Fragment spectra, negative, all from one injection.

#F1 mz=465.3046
m=68.9110 h=2
m=68.9319 h=2
m=79.9575 h=5
m=96.9604 h=100 = HO4S-
m=465.3064 h=21 = C27H45O4S- precursor
ID: Likely cholesterol sulfate, CC(C)CCCC(C)C1CCC2C3CC=C4CC(OS(=O)(=O)O)CCC4(C)C3CCC12C or a close isomer (C27H46O4S, [M-H]-). Estimated probability 0.83.
Ranked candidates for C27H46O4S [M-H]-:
- cholesterol sulfate, CC(C)CCCC(C)C1CCC2C3CC=C4CC(OS(=O)(=O)O)CCC4(C)C3CCC12C: 39%
- CC(C)CCCC(C)C1CCC2C3CC=C4C(OS(=O)(=O)O)CCCC4(C)C3CCC12C: 5%
- CC(CCC(C)(C)C)C1CCC2C3CC=C4CC(OS(=O)(=O)O)CCC4(C)C3CCC12C: 5%
- other: 51%

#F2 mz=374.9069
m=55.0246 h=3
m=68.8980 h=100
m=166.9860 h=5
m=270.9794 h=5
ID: Likely inorganic or metal-containing ion. Estimated probability 0.65.

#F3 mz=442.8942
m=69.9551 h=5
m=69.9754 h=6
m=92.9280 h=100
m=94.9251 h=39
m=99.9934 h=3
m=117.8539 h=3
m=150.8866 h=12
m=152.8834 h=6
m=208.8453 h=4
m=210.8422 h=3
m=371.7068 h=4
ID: Likely inorganic or metal-containing ion. Estimated probability 0.80.

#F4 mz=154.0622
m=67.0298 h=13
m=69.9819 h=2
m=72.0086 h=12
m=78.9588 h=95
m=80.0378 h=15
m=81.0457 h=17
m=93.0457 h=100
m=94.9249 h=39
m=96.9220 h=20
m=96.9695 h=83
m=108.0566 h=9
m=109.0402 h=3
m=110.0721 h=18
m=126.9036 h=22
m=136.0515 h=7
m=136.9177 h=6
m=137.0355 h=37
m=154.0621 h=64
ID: The ion is C6H8N3O2-.

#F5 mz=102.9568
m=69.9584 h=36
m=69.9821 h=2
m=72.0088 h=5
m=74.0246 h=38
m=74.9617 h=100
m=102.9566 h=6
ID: Likely inorganic or metal-containing ion. Estimated probability 0.65.

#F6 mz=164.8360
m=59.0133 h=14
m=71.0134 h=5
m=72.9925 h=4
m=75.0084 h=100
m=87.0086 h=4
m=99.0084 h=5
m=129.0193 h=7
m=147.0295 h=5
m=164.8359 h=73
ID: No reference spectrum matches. No confident formula.

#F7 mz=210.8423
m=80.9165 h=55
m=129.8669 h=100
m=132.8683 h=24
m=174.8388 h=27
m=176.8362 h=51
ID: Likely inorganic or metal-containing ion. Estimated probability 0.65.

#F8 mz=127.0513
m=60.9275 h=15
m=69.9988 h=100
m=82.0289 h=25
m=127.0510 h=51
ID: Best ion formula, uncertain: C5H7N2O2-. Much of the strong signal is not assigned to this ion.

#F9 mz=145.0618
m=64.0521 h=2
m=69.0158 h=2
m=69.9505 h=7
m=69.9640 h=3
m=69.9777 h=9
m=74.0243 h=3
m=102.0559 h=100 = C4H8NO2-
m=106.9512 h=2
m=109.8818 h=2
m=110.9274 h=2
m=127.0514 h=7 = C5H7N2O2-
m=128.0357 h=26 = C5H6NO3-
ID: Likely Glutamine, NC(=O)CCC(N)C(=O)O (C5H10N2O3, [M-H]-). Estimated probability 0.81.
Ranked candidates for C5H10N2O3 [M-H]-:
- Glutamine, NC(=O)CCC(N)C(=O)O: 81%
- other: 19%

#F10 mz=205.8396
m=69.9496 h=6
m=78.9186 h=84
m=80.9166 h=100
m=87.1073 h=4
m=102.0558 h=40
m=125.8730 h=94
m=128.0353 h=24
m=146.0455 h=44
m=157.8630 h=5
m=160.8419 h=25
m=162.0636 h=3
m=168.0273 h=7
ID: Likely inorganic or metal-containing ion. Estimated probability 0.65.

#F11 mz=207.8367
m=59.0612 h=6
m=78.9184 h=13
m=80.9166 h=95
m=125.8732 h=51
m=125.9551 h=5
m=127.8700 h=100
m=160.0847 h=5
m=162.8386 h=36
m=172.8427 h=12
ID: Likely inorganic or metal-containing ion. Estimated probability 0.80.

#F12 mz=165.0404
m=59.0134 h=14 = C2H3O2- acetate or sugar cross-ring ion
m=69.9764 h=3
m=71.0135 h=5 = C3H3O2-
m=72.9927 h=6 = C2HO3-
m=75.0085 h=100 = C2H3O3-
m=87.0085 h=2
m=99.0084 h=5 = C4H3O3-
m=129.0190 h=6 = C5H5O4-
m=165.0403 h=23 = C5H9O6- precursor
ID: Likely Xylonic acid, O=C(O)C(O)C(O)C(O)CO (C5H10O6, [M-H]-). Estimated probability 0.77.
Ranked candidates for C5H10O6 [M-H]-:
- Xylonic acid, O=C(O)C(O)C(O)C(O)CO: 77%
- other: 23%

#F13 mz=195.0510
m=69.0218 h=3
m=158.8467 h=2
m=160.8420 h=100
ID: Best ion formula, uncertain: C6H11O7-. Much of the strong signal is not assigned to this ion.

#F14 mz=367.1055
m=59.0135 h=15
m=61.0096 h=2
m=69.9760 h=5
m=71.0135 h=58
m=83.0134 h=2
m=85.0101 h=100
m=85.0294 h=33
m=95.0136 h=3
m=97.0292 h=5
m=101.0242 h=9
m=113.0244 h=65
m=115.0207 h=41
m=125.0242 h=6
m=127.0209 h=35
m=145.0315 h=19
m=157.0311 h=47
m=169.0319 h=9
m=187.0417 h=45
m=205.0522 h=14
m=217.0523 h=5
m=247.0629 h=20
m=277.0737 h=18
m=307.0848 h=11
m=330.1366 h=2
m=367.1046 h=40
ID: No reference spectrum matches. No confident formula. Losses from the precursor: C2H4O2 to 307.0848, C6H10O5 to 205.0522, C6H12O6 to 187.0417.

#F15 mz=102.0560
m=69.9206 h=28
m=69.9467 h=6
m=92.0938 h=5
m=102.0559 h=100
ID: Best ion formula, uncertain: C4H8NO2-.

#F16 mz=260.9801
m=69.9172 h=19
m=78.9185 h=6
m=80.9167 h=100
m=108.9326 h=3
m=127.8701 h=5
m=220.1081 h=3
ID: Likely inorganic or metal-containing ion. Estimated probability 0.65.

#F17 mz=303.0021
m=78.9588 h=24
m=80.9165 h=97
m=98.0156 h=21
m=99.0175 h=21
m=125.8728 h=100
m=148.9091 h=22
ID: Likely inorganic or metal-containing ion. Estimated probability 0.65.

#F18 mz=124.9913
m=79.9572 h=100
m=94.9806 h=36 = CH3O3S-
m=106.9807 h=9 = C2H3O3S-
m=114.9512 h=8
m=124.9911 h=29 = C2H5O4S- precursor
ID: Likely Isethionic acid, O=S(=O)(O)CCO (C2H6O4S, [M-H]-). Estimated probability 0.88.
Ranked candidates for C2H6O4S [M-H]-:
- Isethionic acid, O=S(=O)(O)CCO: 88%
- other: 12%
